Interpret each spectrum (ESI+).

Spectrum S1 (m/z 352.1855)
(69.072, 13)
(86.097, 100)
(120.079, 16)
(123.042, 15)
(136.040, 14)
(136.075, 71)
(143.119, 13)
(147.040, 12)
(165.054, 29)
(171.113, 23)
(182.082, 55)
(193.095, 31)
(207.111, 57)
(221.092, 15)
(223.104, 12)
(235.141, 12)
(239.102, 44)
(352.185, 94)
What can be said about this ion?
Tentatively Leu-Gly-Tyr, CC(C)CC(N)C(=O)NCC(=O)NC(Cc1ccc(O)cc1)C(=O)O or a related isomer (C17H25N3O5, [M+H]+). Class: Polypeptides. (p = 0.52). Retention 245 s.
Possible structures for C17H25N3O5 [M+H]+ (probability): 0.29 Leu-Gly-Tyr, CC(C)CC(N)C(=O)NCC(=O)NC(Cc1ccc(O)cc1)C(=O)O | 0.07 Ile-Gly-Tyr, CCC(C)C(N)C(=O)NCC(=O)NC(Cc1ccc(O)cc1)C(=O)O | 0.04 Gly-Leu-Tyr, CC(C)CC(NC(=O)CN)C(=O)NC(Cc1ccc(O)cc1)C(=O)O | 0.60 something else
Peaks: 86.097 C5H12N+ | 123.042 C5H5N3O+• | 136.040 C7H6NO2+ | 143.119 C7H15N2O+ | 147.040 C4H7N2O4+ | 165.054 C9H9O3+ | 171.113 C8H15N2O2+ | 182.082 C9H12NO3+ | 221.092 C11H13N2O3+ | 239.102 C11H15N2O4+ | 352.185 C17H26N3O5+ (precursor)

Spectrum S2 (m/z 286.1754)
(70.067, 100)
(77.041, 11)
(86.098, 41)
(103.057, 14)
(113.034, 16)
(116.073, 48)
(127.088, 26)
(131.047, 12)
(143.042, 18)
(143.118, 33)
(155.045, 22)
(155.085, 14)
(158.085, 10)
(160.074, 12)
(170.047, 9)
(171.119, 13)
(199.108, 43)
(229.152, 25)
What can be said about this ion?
C13H24N3O4+; most likely C13H23N3O4 as [M+H]+. No structure assigned. Much of the strong signal is not assigned to this ion. Retention 243 s.

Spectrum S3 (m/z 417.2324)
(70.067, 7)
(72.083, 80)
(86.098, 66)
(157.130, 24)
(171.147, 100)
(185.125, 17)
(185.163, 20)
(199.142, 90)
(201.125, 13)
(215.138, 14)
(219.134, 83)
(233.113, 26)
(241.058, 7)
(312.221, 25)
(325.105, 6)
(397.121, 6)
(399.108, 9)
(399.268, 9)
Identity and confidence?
Best ion formula, uncertain: C18H33N4O7+. The call may need more than this one scan. Retention 241 s.

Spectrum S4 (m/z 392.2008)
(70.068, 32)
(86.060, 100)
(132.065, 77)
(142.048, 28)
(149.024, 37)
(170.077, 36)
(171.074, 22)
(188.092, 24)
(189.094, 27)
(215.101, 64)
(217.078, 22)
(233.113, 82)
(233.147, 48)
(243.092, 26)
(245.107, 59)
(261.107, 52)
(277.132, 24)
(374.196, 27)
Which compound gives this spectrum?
C19H27N4O5+; most likely C19H26N4O5 as [M+H]+. No structure assigned. What was isolated is the M+1 isotope of that ion. (p = 0.80). Retention 244 s.

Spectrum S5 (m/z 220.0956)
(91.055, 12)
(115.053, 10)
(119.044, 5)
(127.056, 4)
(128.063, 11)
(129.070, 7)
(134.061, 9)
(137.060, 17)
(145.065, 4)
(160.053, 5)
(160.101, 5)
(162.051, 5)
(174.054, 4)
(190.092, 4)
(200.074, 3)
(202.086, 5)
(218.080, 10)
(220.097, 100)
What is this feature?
Best ion formula, uncertain: C12H14NO3+. Retention 242 s.

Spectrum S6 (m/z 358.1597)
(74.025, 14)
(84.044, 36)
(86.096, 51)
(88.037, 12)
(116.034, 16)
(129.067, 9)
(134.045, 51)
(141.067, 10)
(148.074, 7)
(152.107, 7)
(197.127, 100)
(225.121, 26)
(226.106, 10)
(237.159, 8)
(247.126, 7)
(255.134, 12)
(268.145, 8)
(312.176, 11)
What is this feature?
C15H24N3O7+; most likely C15H23N3O7 as [M+H]+. No structure assigned. (p = 0.88). Retention 244 s.
Possible structures (probability): 0.16 CC(C)CC(NC(=O)C1CCC(=O)N1)C(=O)NC(CC(=O)O)C(=O)O as [M+H]+ (in silico) | 0.04 Glu-Leu-Asp, CC(C)CC(NC(=O)C(N)CCC(=O)O)C(=O)NC(CC(=O)O)C(=O)O as [M+H-H2O]+ | 0.80 something else
Peaks: 84.044 C4H6NO+ | 86.096 C5H12N+ | 116.034 C4H6NO3+ | 129.067 C5H9N2O2+ | 134.045 C4H8NO4+ | 152.107 C9H14NO+ | 226.106 C11H16NO4+ | 237.159 C13H21N2O2+ | 255.134 C12H19N2O4+

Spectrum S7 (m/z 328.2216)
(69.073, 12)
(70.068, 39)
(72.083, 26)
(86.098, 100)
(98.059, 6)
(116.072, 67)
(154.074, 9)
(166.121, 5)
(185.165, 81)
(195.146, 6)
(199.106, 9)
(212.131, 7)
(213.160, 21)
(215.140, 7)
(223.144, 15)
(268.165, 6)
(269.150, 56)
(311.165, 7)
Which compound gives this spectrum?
Ion formula C16H30N3O4+; adduct and structure open. Class: Carboxylic acids and derivatives. (p = 1.00). Retention 245 s.
Peaks: 116.072 C5H10NO2+ | 185.165 C10H21N2O+ | 213.160 C11H21N2O2+ | 215.140 C10H19N2O3+ | 223.144 C12H19N2O2+ | 268.165 C13H22N3O3+ (C3H8O lost) | 269.150 C13H21N2O4+ (C3H9N lost)

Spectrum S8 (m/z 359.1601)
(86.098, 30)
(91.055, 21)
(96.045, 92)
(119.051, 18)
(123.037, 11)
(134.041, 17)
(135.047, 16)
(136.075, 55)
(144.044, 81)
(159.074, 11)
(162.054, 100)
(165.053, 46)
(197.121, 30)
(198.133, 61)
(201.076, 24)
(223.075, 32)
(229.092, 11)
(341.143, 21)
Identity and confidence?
Best ion formula, uncertain: C15H24N3O7+. What was isolated is the M+1 isotope of that ion. (p = 0.58). Retention 243 s.

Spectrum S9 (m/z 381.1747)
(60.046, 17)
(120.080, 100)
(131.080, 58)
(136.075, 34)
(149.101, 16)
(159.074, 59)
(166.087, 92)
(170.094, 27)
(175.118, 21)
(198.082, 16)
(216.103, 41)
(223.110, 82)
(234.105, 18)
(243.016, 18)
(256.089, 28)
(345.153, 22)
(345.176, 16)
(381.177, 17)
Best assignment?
Best ion formula, uncertain: C17H25N4O6+. (p = 0.64). Retention 240 s.
Possible structures for C17H24N4O6 [M+H]+ (probability): 0.19 CC(NC(=O)C(N)CO)C(=O)NCC(=O)NC(Cc1ccccc1)C(=O)O | 0.04 CC(O)C(N)C(=O)NCC(=O)NCC(=O)NC(Cc1ccccc1)C(=O)O (in silico) | 0.77 something else
Peaks: 120.080 C8H10N+ | 166.087 C9H12NO2+ | 175.118 C6H15N4O2+ | 216.103 C13H14NO2+ | 223.110 C14H13N3+• | 381.177 C17H25N4O6+ (precursor)

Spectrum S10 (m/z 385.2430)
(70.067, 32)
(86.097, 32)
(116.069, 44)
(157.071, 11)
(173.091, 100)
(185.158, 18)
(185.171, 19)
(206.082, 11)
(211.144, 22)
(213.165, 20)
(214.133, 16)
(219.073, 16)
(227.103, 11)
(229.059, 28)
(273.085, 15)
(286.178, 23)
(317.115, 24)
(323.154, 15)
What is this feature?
C18H33N4O5+; most likely C18H32N4O5 as [M+H]+. No structure assigned. (p = 0.72). Retention 245 s.
Possible structures for C18H32N4O5 [M+H]+ (probability): 0.10 CC(C)CC(NC(=O)C(N)C(C)C)C(=O)NCC(=O)N1CCCC1C(=O)O | 0.09 CC(C)CC(NC(=O)C(N)C(C)C)C(=O)N1CCCC1C(=O)NCC(=O)O | 0.81 something else
Peaks: 86.097 C5H12N+ | 157.071 C5H9N4O2+ | 173.091 C7H13N2O3+ | 206.082 C11H12NO3+ | 211.144 C11H19N2O2+ | 213.165 C16H21+ | 219.073 C6H11N4O5+ | 227.103 C10H15N2O4+

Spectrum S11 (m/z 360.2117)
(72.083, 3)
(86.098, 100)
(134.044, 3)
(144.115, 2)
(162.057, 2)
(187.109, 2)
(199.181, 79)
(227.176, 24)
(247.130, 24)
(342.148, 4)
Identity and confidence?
Best ion formula, uncertain: C16H30N3O6+. The call may need more than this one scan. (p = 0.75). Retention 245 s.
Peaks: 199.181 C11H23N2O+ | 227.176 C12H23N2O2+ | 247.130 C10H19N2O5+

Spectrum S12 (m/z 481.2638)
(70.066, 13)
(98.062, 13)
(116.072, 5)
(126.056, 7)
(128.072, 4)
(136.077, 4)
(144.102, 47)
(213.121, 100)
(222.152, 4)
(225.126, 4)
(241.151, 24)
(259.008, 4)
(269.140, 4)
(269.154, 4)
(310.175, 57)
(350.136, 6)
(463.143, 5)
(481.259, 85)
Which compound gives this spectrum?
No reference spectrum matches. Formula: undetermined. By mass alone: 126.056 C6H8NO2+, 116.072 C5H10NO2+. Retention 245 s.

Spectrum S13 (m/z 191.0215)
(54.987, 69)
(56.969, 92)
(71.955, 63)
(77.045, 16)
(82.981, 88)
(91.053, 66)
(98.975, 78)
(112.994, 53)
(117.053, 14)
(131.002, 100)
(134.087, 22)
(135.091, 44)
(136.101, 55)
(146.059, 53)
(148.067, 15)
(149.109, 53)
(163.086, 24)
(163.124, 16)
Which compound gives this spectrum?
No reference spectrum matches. Formula: undetermined. Precursor loses C2H4O2 to 131.002. Retention 241 s.

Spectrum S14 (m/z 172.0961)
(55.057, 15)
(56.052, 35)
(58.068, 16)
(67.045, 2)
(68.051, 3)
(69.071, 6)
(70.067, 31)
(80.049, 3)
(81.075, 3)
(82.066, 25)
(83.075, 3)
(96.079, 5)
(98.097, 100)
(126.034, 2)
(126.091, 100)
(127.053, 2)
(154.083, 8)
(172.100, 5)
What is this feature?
C8H14NO3+; most likely C8H13NO3 as [M+H]+. No structure assigned. (p = 0.88). Retention 246 s.
Peaks: 69.071 C5H9+ | 98.097 C6H12N+ (C2H2O3 lost) | 126.091 C7H12NO+ (CH2O2 lost)

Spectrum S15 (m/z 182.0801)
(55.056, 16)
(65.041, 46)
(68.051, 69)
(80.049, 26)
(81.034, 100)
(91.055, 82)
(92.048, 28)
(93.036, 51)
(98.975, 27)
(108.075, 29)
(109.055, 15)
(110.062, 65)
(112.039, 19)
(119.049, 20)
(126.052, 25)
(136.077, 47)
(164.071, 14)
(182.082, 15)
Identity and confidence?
Best ion formula, uncertain: C9H12NO3+. This ion alone may not settle the call. Retention 243 s.

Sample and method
Source given for the study: vinegar
Mass spectrometer: Agilent 5977B,  TripleTOF5600
Material: commercial vinegar
Dataset: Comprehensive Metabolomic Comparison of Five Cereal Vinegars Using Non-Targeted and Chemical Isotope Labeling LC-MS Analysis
